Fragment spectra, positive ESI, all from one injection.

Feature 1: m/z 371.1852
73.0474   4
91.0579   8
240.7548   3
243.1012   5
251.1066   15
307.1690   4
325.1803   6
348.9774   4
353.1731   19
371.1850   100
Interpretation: Mass differences fit CH2O2 to 325.1803, CH2O2 + H2O to 307.1690. Formula: undetermined. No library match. RT = 494 s

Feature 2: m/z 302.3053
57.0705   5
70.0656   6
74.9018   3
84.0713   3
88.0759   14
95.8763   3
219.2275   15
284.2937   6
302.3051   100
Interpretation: The ion is C18H40NO2+. RT = 499 s

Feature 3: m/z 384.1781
166.8037   5
218.0787   32 C10H13NNaO3+
219.0863   100 C10H14NNaO3+•
219.1101   7
230.1190   5
380.7746   6
384.1764   13 precursor
Interpretation: C20H27NNaO5+; most likely C20H27NO5 as [M+Na]+. No structure assigned. RT = 587 s.
Chance of each structure for C20H27NO5 [M+Na]+: 12% Carbocromen, CCOC(=O)COc1ccc2c(C)c(CCN(CC)CC)c(=O)oc2c1; 88% something else

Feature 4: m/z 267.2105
57.0705   5 C4H9+
95.0860   6 C7H11+
98.9845   100
155.0854   5 C12H11+
169.1011   39 C13H13+ (C7H14 lost)
173.1326   4 C13H17+ (C7H10 lost)
183.1167   10 C14H15+ (C6H12 lost)
185.1325   4 C14H17+ (C6H10 lost)
197.1325   11 C15H17+ (C5H10 lost)
211.1480   51 C16H19+ (C4H8 lost)
225.1635   22 C17H21+ (C3H6 lost)
267.2105   19 precursor
Interpretation: The ion is C20H27+. RT = 588 s

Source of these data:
Instrument: Q Exactive HF
Run details: run type: blank
Study: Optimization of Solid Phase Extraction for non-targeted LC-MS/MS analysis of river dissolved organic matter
